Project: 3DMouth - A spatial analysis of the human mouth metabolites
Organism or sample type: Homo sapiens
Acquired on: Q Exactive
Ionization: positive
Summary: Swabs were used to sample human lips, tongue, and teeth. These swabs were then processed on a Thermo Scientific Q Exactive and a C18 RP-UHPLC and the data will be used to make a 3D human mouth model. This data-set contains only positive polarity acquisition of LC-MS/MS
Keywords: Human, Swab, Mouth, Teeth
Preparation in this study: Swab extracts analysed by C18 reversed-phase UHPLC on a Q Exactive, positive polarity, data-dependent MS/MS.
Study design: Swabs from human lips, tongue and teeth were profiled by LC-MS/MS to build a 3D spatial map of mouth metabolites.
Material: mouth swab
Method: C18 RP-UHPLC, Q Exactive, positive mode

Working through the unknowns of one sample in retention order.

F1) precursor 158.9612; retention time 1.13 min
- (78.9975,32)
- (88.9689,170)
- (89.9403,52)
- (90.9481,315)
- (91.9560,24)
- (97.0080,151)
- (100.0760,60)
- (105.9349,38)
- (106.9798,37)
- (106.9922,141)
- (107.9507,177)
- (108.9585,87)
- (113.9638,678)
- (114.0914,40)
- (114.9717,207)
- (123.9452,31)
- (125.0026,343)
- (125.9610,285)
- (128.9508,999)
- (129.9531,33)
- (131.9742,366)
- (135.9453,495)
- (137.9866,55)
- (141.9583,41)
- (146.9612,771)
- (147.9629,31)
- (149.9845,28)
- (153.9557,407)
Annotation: Likely inorganic or metal-containing ion. Estimated probability 0.80.

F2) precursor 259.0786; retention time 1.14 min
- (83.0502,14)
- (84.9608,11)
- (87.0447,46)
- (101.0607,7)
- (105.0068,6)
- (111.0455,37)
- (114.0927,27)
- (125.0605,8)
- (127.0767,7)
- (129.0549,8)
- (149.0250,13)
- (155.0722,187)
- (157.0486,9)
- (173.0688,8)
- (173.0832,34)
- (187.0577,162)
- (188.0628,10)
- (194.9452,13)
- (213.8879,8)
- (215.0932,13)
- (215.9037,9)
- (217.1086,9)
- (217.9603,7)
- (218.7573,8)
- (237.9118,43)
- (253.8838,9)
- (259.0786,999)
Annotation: Ion formula probably C9H16NaO7+. This ion alone may not settle the call. Estimated probability 0.84.
Peak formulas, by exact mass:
83.0502 C5H7O+
87.0447 C4H7O2+
111.0455 C6H7O2+
125.0605 C7H9O2+
129.0549 C6H9O3+
149.0250 C8H5O3+
173.0832 C8H13O4+ loss of CH3NaO3
187.0577 C6H12NaO5+ loss of C3H4O2
259.0786 precursor

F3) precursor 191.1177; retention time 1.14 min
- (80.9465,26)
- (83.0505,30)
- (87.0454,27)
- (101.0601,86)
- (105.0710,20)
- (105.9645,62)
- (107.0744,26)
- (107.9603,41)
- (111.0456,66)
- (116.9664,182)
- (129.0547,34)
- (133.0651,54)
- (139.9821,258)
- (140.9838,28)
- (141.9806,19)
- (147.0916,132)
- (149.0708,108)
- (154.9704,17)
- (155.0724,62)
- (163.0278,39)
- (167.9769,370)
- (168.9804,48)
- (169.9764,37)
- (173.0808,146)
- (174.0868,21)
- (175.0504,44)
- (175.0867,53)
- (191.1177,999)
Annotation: Ion formula probably C11H15N2O+. A better scan would help confirm this.

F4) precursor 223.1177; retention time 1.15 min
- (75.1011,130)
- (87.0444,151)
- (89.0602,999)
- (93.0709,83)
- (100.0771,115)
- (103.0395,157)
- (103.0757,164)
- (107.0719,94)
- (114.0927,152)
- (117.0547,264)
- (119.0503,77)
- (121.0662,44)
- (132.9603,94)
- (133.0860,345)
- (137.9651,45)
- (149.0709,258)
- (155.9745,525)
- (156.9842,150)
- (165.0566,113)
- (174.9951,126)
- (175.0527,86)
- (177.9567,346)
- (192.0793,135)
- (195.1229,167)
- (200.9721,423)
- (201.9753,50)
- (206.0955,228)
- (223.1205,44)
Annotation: [M+H]+ of C9H18O6; a weak lead is 2-[2-[2-(2-hydroxyethoxy)ethoxy]ethoxy]ethyl formate, O=COCCOCCOCCOCCO or something close to it. Some main peaks are unassigned, so the spectrum may be mixed.

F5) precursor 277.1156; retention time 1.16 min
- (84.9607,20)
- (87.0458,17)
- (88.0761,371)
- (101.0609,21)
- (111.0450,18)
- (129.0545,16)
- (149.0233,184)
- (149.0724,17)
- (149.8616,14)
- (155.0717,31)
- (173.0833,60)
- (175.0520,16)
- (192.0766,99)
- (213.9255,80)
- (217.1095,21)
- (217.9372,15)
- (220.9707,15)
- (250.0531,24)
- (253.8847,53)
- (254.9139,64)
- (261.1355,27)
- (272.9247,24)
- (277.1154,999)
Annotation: [M+Na]+ of C12H18N2O4; a weak lead is Cc1ccc(NC(=O)OCCOCCO)cc1N or something close to it. Class: Benzene and substituted derivatives. This ion alone may not settle the call. Estimated probability 0.50.
Peak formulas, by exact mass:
87.0458 C4H7O2+
88.0761 C4H10NO+
101.0609 C5H9O2+
111.0450 C6H7O2+
129.0545 C6H9O3+
149.0233 C8H5O3+
149.0724 C8H9N2O+
175.0520 C9H7N2O2+
277.1154 precursor

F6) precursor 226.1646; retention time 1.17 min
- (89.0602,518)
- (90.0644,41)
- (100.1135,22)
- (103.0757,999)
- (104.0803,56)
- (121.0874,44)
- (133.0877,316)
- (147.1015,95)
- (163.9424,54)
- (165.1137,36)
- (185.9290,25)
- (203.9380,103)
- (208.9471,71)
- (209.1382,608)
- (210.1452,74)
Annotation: Likely COCCOCCOCCOCCO (C9H20O5, [M+NH4]+). Class: Organooxygen compounds. Estimated probability 0.81.
Possible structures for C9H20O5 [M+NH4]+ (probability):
COCCOCCOCCOCCO (0.81)
something else (0.19)
Peak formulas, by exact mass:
89.0602 C4H9O2+
103.0757 C5H11O2+ (*CCOCCOC)
121.0874 C5H13O3+
147.1015 C7H15O3+ (*CCOCCOCCOC)
209.1382 C9H21O5+ loss of NH3

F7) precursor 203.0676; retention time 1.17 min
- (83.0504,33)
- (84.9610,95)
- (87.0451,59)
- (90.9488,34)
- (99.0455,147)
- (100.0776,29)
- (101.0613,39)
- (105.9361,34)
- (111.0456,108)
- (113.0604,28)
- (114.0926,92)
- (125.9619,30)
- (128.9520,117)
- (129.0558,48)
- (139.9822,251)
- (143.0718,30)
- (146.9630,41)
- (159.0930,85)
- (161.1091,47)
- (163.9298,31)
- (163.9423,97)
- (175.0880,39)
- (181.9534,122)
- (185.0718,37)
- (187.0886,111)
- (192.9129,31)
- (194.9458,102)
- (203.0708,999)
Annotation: Ion formula probably C12H11O3+. A better scan would help confirm this.

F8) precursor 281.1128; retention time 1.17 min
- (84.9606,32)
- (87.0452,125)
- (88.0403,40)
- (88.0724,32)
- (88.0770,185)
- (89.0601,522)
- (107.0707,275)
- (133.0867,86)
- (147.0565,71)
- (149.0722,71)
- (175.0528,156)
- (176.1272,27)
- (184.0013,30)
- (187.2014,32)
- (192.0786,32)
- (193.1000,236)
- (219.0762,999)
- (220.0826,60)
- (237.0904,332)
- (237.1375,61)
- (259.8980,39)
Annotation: Ion formula probably C13H17N2O5+. A better scan would help confirm this. Estimated probability 0.71.
Possible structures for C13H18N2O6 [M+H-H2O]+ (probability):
Cc1ccc(NC(=O)OCCO)cc1NC(=O)OCCO (0.16)
something else (0.84)
Peak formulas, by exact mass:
87.0452 C4H7O2+
88.0403 C3H6NO2+
88.0770 C4H10NO+
89.0601 C4H9O2+
107.0707 C4H11O3+
147.0565 C8H7N2O+
149.0722 C8H9N2O+
219.0762 C11H11N2O3+ loss of C2H6O2
237.0904 C11H13N2O4+ loss of C2H4O

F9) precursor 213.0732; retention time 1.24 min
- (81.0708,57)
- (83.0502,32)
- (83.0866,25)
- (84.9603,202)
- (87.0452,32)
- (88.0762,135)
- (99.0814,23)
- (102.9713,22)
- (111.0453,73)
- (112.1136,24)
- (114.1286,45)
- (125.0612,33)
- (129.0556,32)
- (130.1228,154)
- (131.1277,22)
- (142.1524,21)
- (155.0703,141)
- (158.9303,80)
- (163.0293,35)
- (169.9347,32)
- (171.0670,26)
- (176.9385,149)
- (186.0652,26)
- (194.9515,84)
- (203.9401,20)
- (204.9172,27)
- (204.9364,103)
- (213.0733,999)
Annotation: Ion formula probably C8H14NaO5+. A better scan would help confirm this.

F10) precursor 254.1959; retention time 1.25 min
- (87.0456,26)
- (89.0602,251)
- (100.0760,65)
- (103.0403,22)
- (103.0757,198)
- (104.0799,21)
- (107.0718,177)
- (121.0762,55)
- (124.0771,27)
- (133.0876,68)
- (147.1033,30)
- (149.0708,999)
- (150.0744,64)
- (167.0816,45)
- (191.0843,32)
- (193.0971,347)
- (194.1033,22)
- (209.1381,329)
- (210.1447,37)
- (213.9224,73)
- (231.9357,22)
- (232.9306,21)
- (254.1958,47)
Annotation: Ion formula probably C11H28NO5+. A better scan would help confirm this. Some main peaks are unassigned, so the spectrum may be mixed.

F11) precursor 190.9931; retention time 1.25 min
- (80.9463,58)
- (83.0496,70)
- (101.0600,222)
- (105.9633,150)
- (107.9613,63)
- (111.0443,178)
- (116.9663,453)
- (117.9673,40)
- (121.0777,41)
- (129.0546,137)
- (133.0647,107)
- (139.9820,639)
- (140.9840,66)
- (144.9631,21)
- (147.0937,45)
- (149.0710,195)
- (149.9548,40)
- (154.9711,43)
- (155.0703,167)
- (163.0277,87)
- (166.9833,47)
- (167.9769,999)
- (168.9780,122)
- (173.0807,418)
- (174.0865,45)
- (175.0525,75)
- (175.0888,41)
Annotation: Likely inorganic or metal-containing ion. A better scan would help confirm this. Estimated probability 0.78.

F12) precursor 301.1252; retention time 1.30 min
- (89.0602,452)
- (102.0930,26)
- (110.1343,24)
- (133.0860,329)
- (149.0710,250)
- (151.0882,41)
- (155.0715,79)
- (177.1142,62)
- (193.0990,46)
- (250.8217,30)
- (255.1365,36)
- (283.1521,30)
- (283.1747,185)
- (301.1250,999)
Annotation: Ion C13H18N4NaO3+, likely [M+Na]+ of C13H18N4O3; structure open. This ion alone may not settle the call. Estimated probability 0.72.
Peak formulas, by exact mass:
102.0930 C5H12NO+
149.0710 C8H9N2O+
151.0882 C8H11N2O+
193.0990 C10H13N2O2+
301.1250 precursor

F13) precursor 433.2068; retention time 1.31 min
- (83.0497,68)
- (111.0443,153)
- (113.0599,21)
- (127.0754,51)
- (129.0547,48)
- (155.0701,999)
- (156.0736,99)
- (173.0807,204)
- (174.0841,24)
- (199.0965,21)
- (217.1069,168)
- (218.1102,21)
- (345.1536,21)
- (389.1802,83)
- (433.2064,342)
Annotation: [M+H]+ of C20H32O10; best candidate, uncertain: 1,4,7,14,17,20-hexaoxacyclohexacosane-8,13,21,26-tetrone, O=C1CCCCC(=O)OCCOCCOC(=O)CCCCC(=O)OCCOCCO1. Class: Carboxylic acids and derivatives. Estimated probability 0.67.
Possible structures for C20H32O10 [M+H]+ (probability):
1,4,7,14,17,20-hexaoxacyclohexacosane-8,13,21,26-tetrone, O=C1CCCCC(=O)OCCOCCOC(=O)CCCCC(=O)OCCOCCO1 (0.67)
something else (0.33)
Peak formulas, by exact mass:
83.0497 C5H7O+
111.0443 C6H7O2+
127.0754 C7H11O2+
129.0547 C6H9O3+
173.0807 C8H13O4+
217.1069 C10H17O5+
389.1802 C18H29O9+ loss of C2H4O
433.2064 precursor

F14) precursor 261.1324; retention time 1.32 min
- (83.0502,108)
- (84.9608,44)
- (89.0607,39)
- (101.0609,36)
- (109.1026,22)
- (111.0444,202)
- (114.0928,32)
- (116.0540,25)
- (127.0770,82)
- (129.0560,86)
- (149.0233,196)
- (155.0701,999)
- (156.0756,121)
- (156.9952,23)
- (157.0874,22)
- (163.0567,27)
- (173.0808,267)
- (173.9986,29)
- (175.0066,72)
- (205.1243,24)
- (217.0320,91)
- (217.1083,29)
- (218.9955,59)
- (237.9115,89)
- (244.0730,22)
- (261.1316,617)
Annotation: Reads as magnesium adduct ion (MgC12H19N3O2+). Estimated probability 0.65.

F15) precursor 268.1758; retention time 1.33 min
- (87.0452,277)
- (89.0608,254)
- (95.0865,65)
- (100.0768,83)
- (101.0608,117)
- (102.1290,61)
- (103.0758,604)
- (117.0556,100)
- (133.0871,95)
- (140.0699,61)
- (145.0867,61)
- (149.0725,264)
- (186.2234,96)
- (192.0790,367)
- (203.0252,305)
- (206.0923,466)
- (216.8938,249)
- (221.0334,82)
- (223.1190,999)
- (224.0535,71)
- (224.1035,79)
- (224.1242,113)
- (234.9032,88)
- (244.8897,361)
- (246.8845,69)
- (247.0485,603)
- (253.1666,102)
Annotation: Ion formula probably C11H26NO6+. Some main peaks are unassigned, so the spectrum may be mixed.
